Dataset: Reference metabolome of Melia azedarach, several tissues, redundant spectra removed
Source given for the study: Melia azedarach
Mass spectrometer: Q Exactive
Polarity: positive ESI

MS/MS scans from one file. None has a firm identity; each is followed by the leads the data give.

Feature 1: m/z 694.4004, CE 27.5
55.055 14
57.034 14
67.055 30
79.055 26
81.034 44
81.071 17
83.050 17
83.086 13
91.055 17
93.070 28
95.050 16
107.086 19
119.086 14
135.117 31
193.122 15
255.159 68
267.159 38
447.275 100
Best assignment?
C33H60NO14+; most likely C33H56O14 as [M+NH4]+. No structure assigned.
Peak formulas, by exact mass: 55.055 C4H7+; 57.034 C3H5O+; 67.055 C5H7+; 79.055 C6H7+; 81.034 C5H5O+; 81.071 C6H9+; 83.050 C5H7O+; 83.086 C6H11+; 91.055 C7H7+; 93.070 C7H9+; 95.050 C6H7O+; 107.086 C8H11+; 119.086 C9H11+; 135.117 C10H15+; 193.122 C12H17O2+; 255.159 C14H23O4+; 267.159 C15H23O4+

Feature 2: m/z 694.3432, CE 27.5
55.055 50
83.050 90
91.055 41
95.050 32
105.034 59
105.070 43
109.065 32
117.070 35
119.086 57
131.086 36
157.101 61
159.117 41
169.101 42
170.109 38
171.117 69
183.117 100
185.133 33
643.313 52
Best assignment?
Best ion formula, uncertain: C35H52NO13+.
Peak formulas, by exact mass: 55.055 C4H7+; 83.050 C5H7O+; 91.055 C7H7+; 95.050 C6H7O+; 105.034 C7H5O+; 105.070 C8H9+; 109.065 C7H9O+; 117.070 C9H9+; 119.086 C9H11+; 131.086 C10H11+; 157.101 C12H13+; 159.117 C12H15+; 169.101 C13H13+; 170.109 C13H14+•; 171.117 C13H15+; 183.117 C14H15+; 185.133 C14H17+

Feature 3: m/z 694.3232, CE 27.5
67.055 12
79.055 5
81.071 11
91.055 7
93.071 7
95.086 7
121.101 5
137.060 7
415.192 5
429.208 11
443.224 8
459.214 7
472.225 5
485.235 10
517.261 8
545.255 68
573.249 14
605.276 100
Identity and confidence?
By mass alone: 121.101 C9H13+, 95.086 C7H11+, 93.071 C7H9+, 91.055 C7H7+, 81.071 C6H9+, 79.055 C6H7+. Ranked ion formulas (unconfirmed): C38H48NO11+, score 0.23. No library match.

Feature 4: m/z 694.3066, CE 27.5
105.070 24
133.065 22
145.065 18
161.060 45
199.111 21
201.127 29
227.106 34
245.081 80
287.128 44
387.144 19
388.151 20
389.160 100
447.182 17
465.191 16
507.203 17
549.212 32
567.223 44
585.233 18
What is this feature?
Best ion formula, uncertain: C34H48NO14+.
Peak formulas, by exact mass: 105.070 C8H9+; 133.065 C9H9O+; 145.065 C10H9O+; 161.060 C10H9O2+; 199.111 C14H15O+; 201.127 C14H17O+; 227.106 C15H15O2+; 245.081 C14H13O4+; 287.128 C17H19O4+; 387.144 C21H23O7+; 389.160 C21H25O7+; 549.212 C31H33O9+; 567.223 C31H35O10+; 585.233 C31H37O11+

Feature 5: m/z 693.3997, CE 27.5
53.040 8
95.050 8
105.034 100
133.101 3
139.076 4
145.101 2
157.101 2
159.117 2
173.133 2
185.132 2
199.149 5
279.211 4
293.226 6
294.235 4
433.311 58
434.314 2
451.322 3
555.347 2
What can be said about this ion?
C41H57O9+; most likely C41H56O9 as [M+H]+. No structure assigned.
Peak formulas, by exact mass: 53.040 C4H5+; 95.050 C6H7O+; 105.034 C7H5O+; 199.149 C15H19+; 279.211 C21H27+; 433.311 C30H41O2+

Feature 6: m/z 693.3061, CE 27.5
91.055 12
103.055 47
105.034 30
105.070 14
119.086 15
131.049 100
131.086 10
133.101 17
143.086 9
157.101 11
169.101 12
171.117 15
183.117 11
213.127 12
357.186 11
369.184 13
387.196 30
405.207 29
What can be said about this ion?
Ranked ion formulas (unconfirmed): C42H45O9+, score 0.71. The first would be C42H44O9 as [M+H]+. Assuming C42H45O9+: fragments: 405.207 C26H29O4+, 387.196 C26H27O3+, 357.186 C25H25O2+, 213.127 C15H17O+, 183.117 C14H15+, 171.117 C13H15+, 169.101 C13H13+, 157.101 C12H13+, 143.086 C11H11+, 133.101 C10H13+, 131.086 C10H11+, 131.049 C9H7O+, 119.086 C9H11+, 105.070 C8H9+, 105.034 C7H5O+, 103.055 C8H7+, 91.055 C7H7+. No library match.

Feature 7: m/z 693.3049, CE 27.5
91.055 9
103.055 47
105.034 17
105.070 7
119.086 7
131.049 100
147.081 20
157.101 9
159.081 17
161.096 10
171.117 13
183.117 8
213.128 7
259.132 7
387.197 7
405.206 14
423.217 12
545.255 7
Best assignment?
By mass alone: 171.117 C13H15+, 157.101 C12H13+, 119.086 C9H11+, 105.070 C8H9+, 103.055 C8H7+, 91.055 C7H7+. Ranked ion formulas (unconfirmed): C42H45O9+, score 0.26. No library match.

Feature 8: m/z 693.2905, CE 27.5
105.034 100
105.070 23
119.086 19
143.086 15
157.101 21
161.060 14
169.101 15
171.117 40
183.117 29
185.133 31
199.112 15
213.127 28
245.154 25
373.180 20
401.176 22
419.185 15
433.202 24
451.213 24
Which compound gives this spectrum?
C38H45O12+; most likely C38H44O12 as [M+H]+. No structure assigned.
Peak formulas, by exact mass: 105.034 C7H5O+; 105.070 C8H9+; 119.086 C9H11+; 143.086 C11H11+; 157.101 C12H13+; 161.060 C10H9O2+; 169.101 C13H13+; 171.117 C13H15+; 183.117 C14H15+; 185.133 C14H17+; 199.112 C14H15O+; 213.127 C15H17O+; 245.154 C16H21O2+; 373.180 C25H25O3+; 401.176 C26H25O4+; 419.185 C26H27O5+; 433.202 C27H29O5+; 451.213 C27H31O6+

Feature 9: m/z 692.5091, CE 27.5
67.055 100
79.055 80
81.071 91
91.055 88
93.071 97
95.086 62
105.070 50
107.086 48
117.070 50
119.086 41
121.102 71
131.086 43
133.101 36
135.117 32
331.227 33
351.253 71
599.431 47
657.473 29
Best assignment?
Losses from the precursor: H2O + NH3 to 657.473. By mass alone: 135.117 C10H15+, 133.101 C10H13+, 131.086 C10H11+, 121.102 C9H13+, 119.086 C9H11+, 117.070 C9H9+, 107.086 C8H11+, 105.070 C8H9+, 95.086 C7H11+, 93.071 C7H9+, 91.055 C7H7+, 81.071 C6H9+. Possible markers: 91.055 (benzyl or tropylium). Formula: undetermined. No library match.

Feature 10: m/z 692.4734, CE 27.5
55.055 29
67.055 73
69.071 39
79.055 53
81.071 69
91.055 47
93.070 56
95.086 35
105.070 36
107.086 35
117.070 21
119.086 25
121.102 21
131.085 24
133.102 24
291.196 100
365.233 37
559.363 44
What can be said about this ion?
C39H66NO9+; most likely C39H62O9 as [M+NH4]+. No structure assigned.
Peak formulas, by exact mass: 55.055 C4H7+; 67.055 C5H7+; 69.071 C5H9+; 79.055 C6H7+; 81.071 C6H9+; 91.055 C7H7+; 93.070 C7H9+; 95.086 C7H11+; 105.070 C8H9+; 107.086 C8H11+; 117.070 C9H9+; 119.086 C9H11+; 121.102 C9H13+; 131.085 C10H11+; 133.102 C10H13+; 291.196 C18H27O3+; 365.233 C21H33O5+; 559.363 C33H51O7+

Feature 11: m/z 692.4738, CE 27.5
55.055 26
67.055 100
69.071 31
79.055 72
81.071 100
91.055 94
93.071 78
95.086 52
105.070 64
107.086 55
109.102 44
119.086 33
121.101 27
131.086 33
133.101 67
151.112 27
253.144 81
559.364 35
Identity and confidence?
C39H66NO9+; most likely C39H62O9 as [M+NH4]+. No structure assigned.
Peak formulas, by exact mass: 55.055 C4H7+; 67.055 C5H7+; 69.071 C5H9+; 79.055 C6H7+; 81.071 C6H9+; 91.055 C7H7+; 93.071 C7H9+; 95.086 C7H11+; 105.070 C8H9+; 107.086 C8H11+; 109.102 C8H13+; 119.086 C9H11+; 121.101 C9H13+; 131.086 C10H11+; 133.101 C10H13+; 151.112 C10H15O+; 253.144 C14H21O4+; 559.364 C33H51O7+

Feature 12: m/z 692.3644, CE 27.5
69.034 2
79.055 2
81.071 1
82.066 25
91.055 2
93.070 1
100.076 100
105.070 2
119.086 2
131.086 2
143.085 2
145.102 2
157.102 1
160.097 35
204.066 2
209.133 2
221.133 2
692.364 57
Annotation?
By mass alone: 160.097 C7H14NO3+, 100.076 C5H10NO+, 82.066 C5H8N+. Ranked ion formulas (unconfirmed): C36H54NO12+, score 0.65. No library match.

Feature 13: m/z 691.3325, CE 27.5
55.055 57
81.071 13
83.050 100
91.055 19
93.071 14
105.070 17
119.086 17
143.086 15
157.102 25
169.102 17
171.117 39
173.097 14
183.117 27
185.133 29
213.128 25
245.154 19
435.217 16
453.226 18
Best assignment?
Best ion formula, uncertain: C36H51O13+.
Peak formulas, by exact mass: 55.055 C4H7+; 81.071 C6H9+; 83.050 C5H7O+; 91.055 C7H7+; 93.071 C7H9+; 105.070 C8H9+; 119.086 C9H11+; 143.086 C11H11+; 157.102 C12H13+; 169.102 C13H13+; 171.117 C13H15+; 173.097 C12H13O+; 183.117 C14H15+; 185.133 C14H17+; 213.128 C15H17O+; 245.154 C16H21O2+; 435.217 C27H31O5+

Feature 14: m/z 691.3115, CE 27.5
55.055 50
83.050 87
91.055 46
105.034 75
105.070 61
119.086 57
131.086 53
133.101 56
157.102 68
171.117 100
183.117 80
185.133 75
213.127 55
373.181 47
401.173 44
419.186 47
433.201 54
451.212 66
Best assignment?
By mass alone: 171.117 C13H15+, 157.102 C12H13+, 133.101 C10H13+, 131.086 C10H11+, 119.086 C9H11+, 105.070 C8H9+, 91.055 C7H7+, 83.050 C5H7O+. Possible markers: 91.055 (benzyl or tropylium). Formula: undetermined. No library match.

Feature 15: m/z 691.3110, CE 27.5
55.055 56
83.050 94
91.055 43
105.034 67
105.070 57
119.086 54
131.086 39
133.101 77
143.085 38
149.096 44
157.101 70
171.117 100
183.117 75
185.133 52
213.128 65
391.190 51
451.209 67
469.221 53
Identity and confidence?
By mass alone: 171.117 C13H15+, 157.101 C12H13+, 149.096 C10H13O+, 143.085 C11H11+, 133.101 C10H13+, 131.086 C10H11+, 119.086 C9H11+, 105.070 C8H9+, 91.055 C7H7+, 83.050 C5H7O+. Possible markers: 91.055 (benzyl or tropylium). Formula: undetermined. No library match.

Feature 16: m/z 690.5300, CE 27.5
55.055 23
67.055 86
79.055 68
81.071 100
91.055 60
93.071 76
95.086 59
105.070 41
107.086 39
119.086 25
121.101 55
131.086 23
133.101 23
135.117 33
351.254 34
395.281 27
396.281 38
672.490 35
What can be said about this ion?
Best ion formula, uncertain: C41H72NO7+.
Peak formulas, by exact mass: 55.055 C4H7+; 67.055 C5H7+; 79.055 C6H7+; 81.071 C6H9+; 91.055 C7H7+; 93.071 C7H9+; 95.086 C7H11+; 105.070 C8H9+; 107.086 C8H11+; 119.086 C9H11+; 121.101 C9H13+; 131.086 C10H11+; 133.101 C10H13+; 135.117 C10H15+; 351.254 C21H35O4+; 395.281 C23H39O5+

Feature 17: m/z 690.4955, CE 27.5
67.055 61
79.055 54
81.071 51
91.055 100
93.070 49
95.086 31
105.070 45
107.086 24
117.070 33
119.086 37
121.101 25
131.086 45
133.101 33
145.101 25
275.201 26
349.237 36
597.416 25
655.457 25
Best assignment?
By mass alone: 145.101 C11H13+, 133.101 C10H13+, 131.086 C10H11+, 121.101 C9H13+, 119.086 C9H11+, 117.070 C9H9+, 107.086 C8H11+, 105.070 C8H9+, 95.086 C7H11+, 93.070 C7H9+, 91.055 C7H7+, 81.071 C6H9+, 79.055 C6H7+. Possible markers: 91.055 (benzyl or tropylium). Formula: undetermined. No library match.

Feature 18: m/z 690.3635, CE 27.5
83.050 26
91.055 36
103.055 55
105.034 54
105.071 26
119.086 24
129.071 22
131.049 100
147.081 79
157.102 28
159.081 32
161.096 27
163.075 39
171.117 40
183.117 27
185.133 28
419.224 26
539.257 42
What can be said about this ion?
Ranked ion formulas (unconfirmed): C40H52NO9+, score 0.58. The first would be C40H51NO9 as [M+H]+. Assuming C40H52NO9+: main product ions: 185.133 C14H17+, 183.117 C14H15+, 171.117 C13H15+, 163.075 C10H11O2+, 161.096 C11H13O+, 159.081 C11H11O+, 157.102 C12H13+, 147.081 C10H11O+, 131.049 C9H7O+, 129.071 C10H9+, 119.086 C9H11+, 105.071 C8H9+, 105.034 C7H5O+, 103.055 C8H7+, 91.055 C7H7+, 83.050 C5H7O+. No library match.

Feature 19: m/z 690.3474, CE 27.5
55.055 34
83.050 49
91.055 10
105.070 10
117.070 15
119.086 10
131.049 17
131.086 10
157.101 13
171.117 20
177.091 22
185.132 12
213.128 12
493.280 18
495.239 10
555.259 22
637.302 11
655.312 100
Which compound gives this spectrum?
Losses from the precursor: H2O + NH3 to 655.312. By mass alone: 171.117 C13H15+, 157.101 C12H13+, 131.086 C10H11+, 119.086 C9H11+, 117.070 C9H9+, 105.070 C8H9+, 91.055 C7H7+, 83.050 C5H7O+. Formula: undetermined. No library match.

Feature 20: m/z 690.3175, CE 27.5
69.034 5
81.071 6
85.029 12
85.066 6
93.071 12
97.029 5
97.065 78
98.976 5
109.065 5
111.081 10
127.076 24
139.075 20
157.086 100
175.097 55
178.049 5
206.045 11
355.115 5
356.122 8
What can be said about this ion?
By mass alone: 157.086 C8H13O3+, 127.076 C7H11O2+, 111.081 C7H11O+, 97.065 C6H9O+, 97.029 C5H5O2+, 93.071 C7H9+, 85.066 C5H9O+, 85.029 C4H5O2+. Formula: undetermined. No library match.

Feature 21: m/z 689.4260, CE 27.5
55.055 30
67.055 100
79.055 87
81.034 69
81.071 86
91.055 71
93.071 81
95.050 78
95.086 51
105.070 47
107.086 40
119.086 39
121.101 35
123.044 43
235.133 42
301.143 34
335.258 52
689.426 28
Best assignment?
By mass alone: 123.044 C7H7O2+, 121.101 C9H13+, 119.086 C9H11+, 107.086 C8H11+, 105.070 C8H9+, 95.086 C7H11+, 95.050 C6H7O+, 93.071 C7H9+, 91.055 C7H7+, 81.071 C6H9+, 81.034 C5H5O+, 79.055 C6H7+. Possible markers: 91.055 (benzyl or tropylium). Formula: undetermined. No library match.

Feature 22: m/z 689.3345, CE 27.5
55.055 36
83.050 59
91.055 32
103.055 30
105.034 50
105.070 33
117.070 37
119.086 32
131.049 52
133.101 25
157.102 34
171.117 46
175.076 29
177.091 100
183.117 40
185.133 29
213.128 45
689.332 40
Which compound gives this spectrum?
By mass alone: 171.117 C13H15+, 157.102 C12H13+, 133.101 C10H13+, 119.086 C9H11+, 117.070 C9H9+, 105.070 C8H9+, 103.055 C8H7+, 91.055 C7H7+, 83.050 C5H7O+. Possible markers: 91.055 (benzyl or tropylium). Formula: undetermined. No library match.

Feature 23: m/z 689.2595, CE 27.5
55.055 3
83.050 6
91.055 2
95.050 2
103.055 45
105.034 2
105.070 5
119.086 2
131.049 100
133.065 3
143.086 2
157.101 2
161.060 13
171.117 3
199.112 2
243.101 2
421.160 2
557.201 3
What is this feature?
Best ion formula, uncertain: C38H41O12+.
Peak formulas, by exact mass: 83.050 C5H7O+; 103.055 C8H7+; 105.070 C8H9+; 131.049 C9H7O+; 161.060 C10H9O2+

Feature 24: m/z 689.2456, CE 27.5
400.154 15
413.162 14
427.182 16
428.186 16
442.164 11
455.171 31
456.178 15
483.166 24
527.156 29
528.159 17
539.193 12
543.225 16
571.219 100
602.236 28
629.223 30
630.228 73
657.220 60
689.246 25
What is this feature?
Losses from the precursor: CH4O to 657.220. Formula: undetermined. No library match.

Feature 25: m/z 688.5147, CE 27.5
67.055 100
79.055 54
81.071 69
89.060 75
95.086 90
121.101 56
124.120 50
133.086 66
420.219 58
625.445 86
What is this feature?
Best ion formula, uncertain: C41H70NO7+.
Peak formulas, by exact mass: 67.055 C5H7+; 79.055 C6H7+; 81.071 C6H9+; 95.086 C7H11+; 121.101 C9H13+
